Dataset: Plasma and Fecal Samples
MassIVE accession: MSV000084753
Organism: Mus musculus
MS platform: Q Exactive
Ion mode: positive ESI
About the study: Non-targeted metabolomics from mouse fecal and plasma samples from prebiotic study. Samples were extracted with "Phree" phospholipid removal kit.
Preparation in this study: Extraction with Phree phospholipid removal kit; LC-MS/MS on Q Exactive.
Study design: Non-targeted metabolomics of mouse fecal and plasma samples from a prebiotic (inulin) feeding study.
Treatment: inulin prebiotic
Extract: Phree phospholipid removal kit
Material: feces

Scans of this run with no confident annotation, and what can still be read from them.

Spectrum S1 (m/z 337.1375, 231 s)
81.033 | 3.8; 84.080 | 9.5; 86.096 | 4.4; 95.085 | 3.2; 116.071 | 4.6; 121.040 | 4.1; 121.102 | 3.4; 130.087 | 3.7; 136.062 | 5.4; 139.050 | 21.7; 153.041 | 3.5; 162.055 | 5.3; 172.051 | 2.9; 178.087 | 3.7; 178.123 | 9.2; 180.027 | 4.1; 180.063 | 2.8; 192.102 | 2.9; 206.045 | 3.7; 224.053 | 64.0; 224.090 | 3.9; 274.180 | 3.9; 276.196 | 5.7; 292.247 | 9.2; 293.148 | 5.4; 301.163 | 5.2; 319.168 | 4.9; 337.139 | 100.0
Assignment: Ion C14H22N2NaO6+, likely [M+Na]+ of C14H22N2O6; structure open. This ion alone may not settle the call.
Peak formulas, by exact mass: m/z 81.033 C5H5O+; m/z 84.080 C5H10N+; m/z 86.096 C5H12N+; m/z 95.085 C7H11+; m/z 116.071 C5H10NO2+; m/z 121.040 C6H5N2O+; m/z 121.102 C9H13+; m/z 130.087 C6H12NO2+; m/z 139.050 C6H7N2O2+ loss of C8H15NaO4; m/z 162.055 C9H8NO2+ loss of C5H14NNaO4; m/z 178.087 C10H12NO2+ loss of C4H10NNaO4; m/z 178.123 C11H16NO+ loss of C3H6NNaO5; m/z 180.027 C6H7NNaO4+ loss of C8H15NO2; m/z 180.063 C7H11NNaO3+ loss of C7H11NO3; m/z 192.102 C11H14NO2+ loss of C3H8NNaO4; m/z 224.053 C8H11NNaO5+ loss of C6H11NO; m/z 224.090 C9H15NNaO4+ loss of C5H7NO2; m/z 293.148 C13H22N2NaO4+ loss of CO2; m/z 337.139 precursor

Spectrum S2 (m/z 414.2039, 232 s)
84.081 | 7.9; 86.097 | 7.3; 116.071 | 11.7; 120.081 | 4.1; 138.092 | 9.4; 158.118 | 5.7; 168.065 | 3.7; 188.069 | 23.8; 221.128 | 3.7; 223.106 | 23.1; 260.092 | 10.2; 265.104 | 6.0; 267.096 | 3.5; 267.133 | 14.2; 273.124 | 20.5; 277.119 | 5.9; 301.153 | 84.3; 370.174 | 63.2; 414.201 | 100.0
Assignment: Low-mass fragments fit 116.071 C5H10NO2+, 86.097 C5H12N+, 84.081 C5H10N+.

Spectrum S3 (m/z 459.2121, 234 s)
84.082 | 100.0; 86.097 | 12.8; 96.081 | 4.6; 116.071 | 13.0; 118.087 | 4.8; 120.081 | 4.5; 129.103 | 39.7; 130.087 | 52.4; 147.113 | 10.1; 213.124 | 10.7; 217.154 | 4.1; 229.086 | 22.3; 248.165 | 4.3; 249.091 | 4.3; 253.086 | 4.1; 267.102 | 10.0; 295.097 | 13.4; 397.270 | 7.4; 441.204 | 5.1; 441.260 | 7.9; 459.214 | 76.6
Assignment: Tentative composition C24H31N2O7+.
Peak formulas, by exact mass: m/z 84.082 C5H10N+; m/z 86.097 C5H12N+; m/z 96.081 C6H10N+; m/z 116.071 C5H10NO2+; m/z 118.087 C5H12NO2+; m/z 120.081 C8H10N+; m/z 129.103 C6H13N2O+; m/z 130.087 C6H12NO2+; m/z 147.113 C6H15N2O2+; m/z 213.124 C10H17N2O3+; m/z 217.154 C10H21N2O3+; m/z 229.086 C14H13O3+; m/z 248.165 C15H22NO2+; m/z 249.091 C17H13O2+; m/z 253.086 C16H13O3+; m/z 267.102 C17H15O3+ loss of C7H16N2O4; m/z 295.097 C18H15O4+ loss of C6H16N2O3; m/z 441.204 C24H29N2O6+ loss of H2O; m/z 459.214 precursor

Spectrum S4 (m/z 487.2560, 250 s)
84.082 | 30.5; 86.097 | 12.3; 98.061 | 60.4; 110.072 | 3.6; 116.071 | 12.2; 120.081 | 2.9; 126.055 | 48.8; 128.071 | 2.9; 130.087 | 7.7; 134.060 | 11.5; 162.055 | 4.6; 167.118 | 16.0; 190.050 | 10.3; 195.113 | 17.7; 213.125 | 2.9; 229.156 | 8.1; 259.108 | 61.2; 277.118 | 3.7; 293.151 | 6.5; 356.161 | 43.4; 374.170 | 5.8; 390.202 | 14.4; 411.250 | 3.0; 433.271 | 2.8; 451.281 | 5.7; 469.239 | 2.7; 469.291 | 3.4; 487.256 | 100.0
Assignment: Formula candidates: C25H35N4O6+, score 0.56. Top candidate: [M+H]+ of C25H34N4O6. Assuming C25H35N4O6+: peaks explained: 390.202 C20H28N3O5+, 374.170 C19H24N3O5+, 356.161 C19H22N3O4+, 293.151 C15H21N2O4+, 277.118 C14H17N2O4+, 259.108 C14H15N2O3+, 229.156 C11H21N2O3+, 213.125 C10H17N2O3+, 195.113 C10H15N2O2+, 190.050 C10H8NO3+, 167.118 C9H15N2O+, 162.055 C9H8NO2+, 134.060 C8H8NO+, 130.087 C6H12NO2+, 128.071 C6H10NO2+, 126.055 C6H8NO2+, 120.081 C8H10N+, 116.071 C5H10NO2+, 110.072 C5H8N3+, 98.061 C5H8NO+, 86.097 C5H12N+, 84.082 C5H10N+.

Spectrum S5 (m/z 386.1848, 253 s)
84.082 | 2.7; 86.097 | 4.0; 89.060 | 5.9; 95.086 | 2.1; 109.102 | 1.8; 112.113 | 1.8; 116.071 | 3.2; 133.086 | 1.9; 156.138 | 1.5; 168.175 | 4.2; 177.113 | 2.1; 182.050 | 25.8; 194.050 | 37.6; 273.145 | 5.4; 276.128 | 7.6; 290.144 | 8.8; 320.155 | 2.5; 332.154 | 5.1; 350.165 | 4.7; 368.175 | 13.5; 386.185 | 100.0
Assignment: Precursor loses H2O to 368.175, 2 H2O to 350.165, 3 H2O to 332.154. Low-mass fragments fit 168.175 C11H22N+, 116.071 C5H10NO2+, 95.086 C7H11+, 89.060 C4H9O2+, 86.097 C5H12N+, 84.082 C5H10N+. Often a marker: 89.060 (polyethylene glycol unit); isomers are possible.

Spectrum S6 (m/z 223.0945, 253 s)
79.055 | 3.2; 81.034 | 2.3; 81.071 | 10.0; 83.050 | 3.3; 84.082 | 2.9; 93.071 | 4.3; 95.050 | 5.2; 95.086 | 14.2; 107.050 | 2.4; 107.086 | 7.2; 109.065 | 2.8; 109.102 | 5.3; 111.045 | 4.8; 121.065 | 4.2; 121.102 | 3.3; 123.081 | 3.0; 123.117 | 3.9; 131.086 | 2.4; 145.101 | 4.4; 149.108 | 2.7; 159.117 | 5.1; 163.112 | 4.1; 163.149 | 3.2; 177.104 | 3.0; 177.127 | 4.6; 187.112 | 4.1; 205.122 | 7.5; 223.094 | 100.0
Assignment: Low-mass fragments fit 149.108 C9H13N2+, 123.117 C9H15+, 123.081 C8H11O+, 121.102 C9H13+, 111.045 C6H7O2+, 109.102 C8H13+, 109.065 C7H9O+, 107.086 C8H11+, 95.086 C7H11+, 95.050 C6H7O+, 93.071 C7H9+, 84.082 C5H10N+, 83.050 C5H7O+, 81.071 C6H9+, 81.034 C5H5O+, 79.055 C6H7+. Often a marker: 84.082 (lysine or pipecolate immonium); isomers are possible.

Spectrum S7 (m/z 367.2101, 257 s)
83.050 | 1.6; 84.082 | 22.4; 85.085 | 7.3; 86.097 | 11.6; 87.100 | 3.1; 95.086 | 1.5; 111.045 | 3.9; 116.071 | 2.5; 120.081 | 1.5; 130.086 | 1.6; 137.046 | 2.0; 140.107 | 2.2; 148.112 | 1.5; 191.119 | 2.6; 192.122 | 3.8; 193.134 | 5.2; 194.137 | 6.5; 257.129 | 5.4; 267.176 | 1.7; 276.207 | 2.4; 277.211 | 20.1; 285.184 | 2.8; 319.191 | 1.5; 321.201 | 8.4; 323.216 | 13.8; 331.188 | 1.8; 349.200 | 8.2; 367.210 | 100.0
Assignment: Precursor loses H2O to 349.200. Low-mass fragments fit 148.112 C10H14N+, 120.081 C8H10N+, 116.071 C5H10NO2+, 111.045 C6H7O2+, 95.086 C7H11+, 86.097 C5H12N+, 84.082 C5H10N+, 83.050 C5H7O+. Often a marker: 86.097 (leucine or isoleucine immonium), 84.082 (lysine or pipecolate immonium); isomers are possible.

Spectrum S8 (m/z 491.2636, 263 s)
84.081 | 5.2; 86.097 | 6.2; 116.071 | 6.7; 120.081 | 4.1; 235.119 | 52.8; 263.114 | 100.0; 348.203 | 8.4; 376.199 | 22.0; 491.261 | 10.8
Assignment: Low-mass fragments fit 116.071 C5H10NO2+, 86.097 C5H12N+, 84.081 C5H10N+.

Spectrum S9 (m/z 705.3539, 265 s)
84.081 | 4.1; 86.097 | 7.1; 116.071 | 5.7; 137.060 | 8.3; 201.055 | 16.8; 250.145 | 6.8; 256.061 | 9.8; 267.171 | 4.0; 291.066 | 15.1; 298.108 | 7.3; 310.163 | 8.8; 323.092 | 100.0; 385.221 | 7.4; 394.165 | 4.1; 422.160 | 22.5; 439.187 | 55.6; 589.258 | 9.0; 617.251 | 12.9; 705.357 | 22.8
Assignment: Ion C38H49N4O9+, likely [M+H]+ of C38H48N4O9; structure open.
Peak formulas, by exact mass: m/z 84.081 C5H10N+; m/z 86.097 C5H12N+; m/z 116.071 C5H10NO2+; m/z 137.060 C8H9O2+; m/z 201.055 C12H9O3+; m/z 250.145 C14H20NO3+; m/z 256.061 C14H10NO4+; m/z 267.171 C14H23N2O3+; m/z 291.066 C18H11O4+; m/z 298.108 C17H16NO4+; m/z 394.165 C23H24NO5+; m/z 422.160 C24H24NO6+; m/z 439.187 C24H27N2O6+; m/z 589.258 C33H37N2O8+ loss of C5H12N2O; m/z 617.251 C34H37N2O9+ loss of C4H12N2; m/z 705.357 precursor

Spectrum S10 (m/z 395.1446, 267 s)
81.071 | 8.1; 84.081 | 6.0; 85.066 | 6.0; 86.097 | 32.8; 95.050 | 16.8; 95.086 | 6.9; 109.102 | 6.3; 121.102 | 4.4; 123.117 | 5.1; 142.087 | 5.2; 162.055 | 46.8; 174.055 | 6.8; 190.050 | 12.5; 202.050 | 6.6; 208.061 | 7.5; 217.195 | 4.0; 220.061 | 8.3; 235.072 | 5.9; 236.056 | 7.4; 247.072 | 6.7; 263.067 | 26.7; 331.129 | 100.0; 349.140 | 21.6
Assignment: Precursor loses CH2O2 to 349.140, CH2O2 + H2O to 331.129. Formula candidates: C18H23N2O8+, score 0.87. Top candidate: [M+H]+ of C18H22N2O8. Assuming C18H23N2O8+: fragment formulas: 349.140 C17H21N2O6+, 331.129 C17H19N2O5+, 263.067 C12H11N2O5+, 247.072 C12H11N2O4+, 236.056 C11H10NO5+, 235.072 C11H11N2O4+, 220.061 C11H10NO4+, 208.061 C10H10NO4+, 202.050 C11H8NO3+, 190.050 C10H8NO3+, 174.055 C10H8NO2+, 162.055 C9H8NO2+, 142.087 C7H12NO2+, 123.117 C9H15+, 121.102 C9H13+, 109.102 C8H13+, 95.086 C7H11+, 95.050 C6H7O+, 86.097 C5H12N+, 85.066 C5H9O+, 84.081 C5H10N+, 81.071 C6H9+.

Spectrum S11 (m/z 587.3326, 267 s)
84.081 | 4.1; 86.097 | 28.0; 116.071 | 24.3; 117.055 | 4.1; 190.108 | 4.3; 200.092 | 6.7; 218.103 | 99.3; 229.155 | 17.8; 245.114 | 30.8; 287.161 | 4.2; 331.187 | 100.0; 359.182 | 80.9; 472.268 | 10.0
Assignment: Low-mass fragments fit 116.071 C5H10NO2+, 86.097 C5H12N+. Often a marker: 86.097 (leucine or isoleucine immonium); isomers are possible. Formula candidates: C32H47N2O8+, score 0.20.

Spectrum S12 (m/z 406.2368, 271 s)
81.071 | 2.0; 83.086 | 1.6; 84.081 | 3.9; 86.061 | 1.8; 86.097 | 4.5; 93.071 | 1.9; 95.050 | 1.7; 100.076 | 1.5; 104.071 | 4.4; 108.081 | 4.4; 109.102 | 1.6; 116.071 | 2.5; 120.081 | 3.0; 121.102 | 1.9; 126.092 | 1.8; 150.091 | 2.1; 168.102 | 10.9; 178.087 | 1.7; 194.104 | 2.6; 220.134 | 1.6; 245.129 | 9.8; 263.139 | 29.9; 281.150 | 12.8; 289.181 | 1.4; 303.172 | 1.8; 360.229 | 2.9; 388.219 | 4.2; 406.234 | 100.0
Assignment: Low-mass fragments fit 126.092 C7H12NO+, 121.102 C9H13+, 120.081 C8H10N+, 116.071 C5H10NO2+, 109.102 C8H13+, 108.081 C7H10N+, 104.071 C4H10NO2+, 95.050 C6H7O+, 93.071 C7H9+, 86.097 C5H12N+, 86.061 C4H8NO+, 84.081 C5H10N+, 83.086 C6H11+, 81.071 C6H9+.

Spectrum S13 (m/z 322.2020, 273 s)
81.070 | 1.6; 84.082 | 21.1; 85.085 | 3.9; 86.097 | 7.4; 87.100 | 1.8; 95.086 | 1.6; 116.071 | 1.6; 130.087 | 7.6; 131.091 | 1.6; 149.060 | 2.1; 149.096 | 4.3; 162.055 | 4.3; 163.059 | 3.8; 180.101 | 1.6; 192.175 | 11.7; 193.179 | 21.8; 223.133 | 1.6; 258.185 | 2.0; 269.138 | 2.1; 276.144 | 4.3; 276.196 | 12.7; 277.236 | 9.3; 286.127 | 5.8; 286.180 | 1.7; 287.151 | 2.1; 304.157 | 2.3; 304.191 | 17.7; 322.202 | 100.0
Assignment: Ion C18H28NO4+, likely [M+H]+ of C18H27NO4; structure open.
Structure candidates for C18H27NO4 [M+H]+, most likely first: CC(C)(C)c1ccc(CCCNC(CCC(=O)O)C(=O)O)cc1 16%; something else 84%
Peak formulas, by exact mass: m/z 81.070 C6H9+; m/z 84.082 C5H10N+; m/z 86.097 C5H12N+; m/z 95.086 C7H11+; m/z 116.071 C5H10NO2+; m/z 130.087 C6H12NO2+ loss of C12H16O2; m/z 149.060 C9H9O2+ loss of C9H19NO2; m/z 149.096 C10H13O+ loss of C8H15NO3; m/z 162.055 C9H8NO2+ loss of C9H20O2; m/z 180.101 C10H14NO2+ loss of C8H14O2; m/z 192.175 C13H22N+ loss of C5H6O4; m/z 223.133 C13H19O3+ loss of C5H9NO; m/z 258.185 C17H24NO+ loss of CH2O2 + H2O; m/z 276.196 C17H26NO2+ loss of CH2O2; m/z 286.180 C18H24NO2+ loss of 2 H2O; m/z 304.191 C18H26NO3+ loss of H2O; m/z 322.202 precursor

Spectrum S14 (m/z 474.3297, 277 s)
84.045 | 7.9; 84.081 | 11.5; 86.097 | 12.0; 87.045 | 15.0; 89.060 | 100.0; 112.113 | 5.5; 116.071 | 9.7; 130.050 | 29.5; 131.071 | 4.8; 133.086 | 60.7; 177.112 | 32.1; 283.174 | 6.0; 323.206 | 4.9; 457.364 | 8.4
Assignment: Tentative composition C21H48NO10+. This scan alone may not settle the call.
Peak formulas, by exact mass: m/z 87.045 C4H7O2+; m/z 89.060 C4H9O2+; m/z 131.071 C6H11O3+; m/z 133.086 C6H13O3+; m/z 177.112 C8H17O4+; m/z 283.174 C12H27O7+ loss of C9H21NO3

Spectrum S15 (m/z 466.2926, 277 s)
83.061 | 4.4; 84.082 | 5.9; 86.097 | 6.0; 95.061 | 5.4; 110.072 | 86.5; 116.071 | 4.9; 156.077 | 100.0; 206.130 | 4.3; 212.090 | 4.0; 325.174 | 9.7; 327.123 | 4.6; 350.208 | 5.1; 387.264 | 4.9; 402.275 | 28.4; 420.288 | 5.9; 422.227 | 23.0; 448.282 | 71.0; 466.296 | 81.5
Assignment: Precursor loses H2O to 448.282, CH2O2 + H2O to 402.275. Formula candidates: C24H40N3O6+, score 0.68. Top candidate: [M+H]+ of C24H39N3O6. Assuming C24H40N3O6+: peaks explained: 448.282 C24H38N3O5+, 420.288 C23H38N3O4+, 402.275 C23H36N3O3+, 387.264 C23H35N2O3+, 350.208 C18H28N3O4+, 206.130 C11H16N3O+, 156.077 C6H10N3O2+, 116.071 C5H10NO2+, 110.072 C5H8N3+, 95.061 C5H7N2+, 86.097 C5H12N+, 84.082 C5H10N+, 83.061 C4H7N2+.

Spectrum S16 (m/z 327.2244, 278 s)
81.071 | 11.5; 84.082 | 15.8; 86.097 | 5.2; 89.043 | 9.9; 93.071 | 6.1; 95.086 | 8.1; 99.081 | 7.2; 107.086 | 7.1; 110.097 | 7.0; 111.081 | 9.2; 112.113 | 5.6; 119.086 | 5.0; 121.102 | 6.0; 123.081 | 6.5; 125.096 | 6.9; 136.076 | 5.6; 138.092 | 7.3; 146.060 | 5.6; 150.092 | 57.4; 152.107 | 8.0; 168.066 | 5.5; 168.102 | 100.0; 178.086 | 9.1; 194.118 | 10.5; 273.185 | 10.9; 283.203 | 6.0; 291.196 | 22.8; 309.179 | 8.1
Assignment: Low-mass fragments fit 125.096 C8H13O+, 123.081 C8H11O+, 121.102 C9H13+, 112.113 C7H14N+, 111.081 C7H11O+, 110.097 C7H12N+, 107.086 C8H11+, 99.081 C6H11O+, 95.086 C7H11+, 93.071 C7H9+, 86.097 C5H12N+, 84.082 C5H10N+, 81.071 C6H9+. Often a marker: 84.082 (lysine or pipecolate immonium); isomers are possible.

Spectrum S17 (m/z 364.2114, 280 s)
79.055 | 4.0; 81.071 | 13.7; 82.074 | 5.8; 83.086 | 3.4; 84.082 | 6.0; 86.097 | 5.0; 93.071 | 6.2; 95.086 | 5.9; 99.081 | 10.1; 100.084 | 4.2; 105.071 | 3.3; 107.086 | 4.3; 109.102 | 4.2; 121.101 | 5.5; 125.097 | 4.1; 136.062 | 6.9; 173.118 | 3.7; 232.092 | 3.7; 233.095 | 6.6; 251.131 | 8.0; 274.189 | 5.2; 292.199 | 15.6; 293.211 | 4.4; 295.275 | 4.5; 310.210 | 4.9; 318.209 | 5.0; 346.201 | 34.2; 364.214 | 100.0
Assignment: Precursor loses H2O to 346.201. Low-mass fragments fit 173.118 C9H17O3+, 125.097 C8H13O+, 121.101 C9H13+, 109.102 C8H13+, 107.086 C8H11+, 105.071 C8H9+, 99.081 C6H11O+, 95.086 C7H11+, 93.071 C7H9+, 86.097 C5H12N+, 84.082 C5H10N+, 83.086 C6H11+, 81.071 C6H9+, 79.055 C6H7+. Often a marker: 84.082 (lysine or pipecolate immonium); isomers are possible.

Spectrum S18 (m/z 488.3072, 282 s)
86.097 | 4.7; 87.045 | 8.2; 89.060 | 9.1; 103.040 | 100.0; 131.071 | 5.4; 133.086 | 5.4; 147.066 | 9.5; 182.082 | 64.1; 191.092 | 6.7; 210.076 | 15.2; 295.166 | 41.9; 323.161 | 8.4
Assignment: Low-mass fragments fit 133.086 C6H13O3+, 131.071 C6H11O3+, 103.040 C4H7O3+, 89.060 C4H9O2+, 87.045 C4H7O2+.

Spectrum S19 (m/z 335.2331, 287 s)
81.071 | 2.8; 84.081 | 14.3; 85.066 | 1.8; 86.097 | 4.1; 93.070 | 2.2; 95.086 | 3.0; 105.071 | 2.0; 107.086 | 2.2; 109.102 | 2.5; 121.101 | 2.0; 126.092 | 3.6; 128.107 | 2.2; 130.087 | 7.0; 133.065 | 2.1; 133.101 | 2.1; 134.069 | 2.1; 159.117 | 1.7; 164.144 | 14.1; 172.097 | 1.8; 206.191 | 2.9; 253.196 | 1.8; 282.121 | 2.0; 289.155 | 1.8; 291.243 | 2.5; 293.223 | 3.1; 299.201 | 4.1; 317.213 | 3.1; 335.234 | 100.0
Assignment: Ion C19H31N2O3+, likely [M+H]+ of C19H30N2O3; structure open.
Peak formulas, by exact mass: m/z 81.071 C6H9+; m/z 84.081 C5H10N+; m/z 85.066 C5H9O+; m/z 86.097 C5H12N+; m/z 93.070 C7H9+; m/z 95.086 C7H11+; m/z 105.071 C8H9+; m/z 107.086 C8H11+; m/z 109.102 C8H13+; m/z 121.101 C9H13+; m/z 126.092 C7H12NO+; m/z 128.107 C7H14NO+; m/z 130.087 C6H12NO2+; m/z 133.065 C9H9O+; m/z 133.101 C10H13+; m/z 159.117 C12H15+ loss of C7H16N2O3; m/z 164.144 C11H18N+ loss of C8H13NO3; m/z 172.097 C8H14NO3+ loss of C11H17N; m/z 206.191 C14H24N+ loss of C5H7NO3; m/z 291.243 C18H31N2O+ loss of CO2; m/z 293.223 C17H29N2O2+ loss of C2H2O; m/z 335.234 precursor
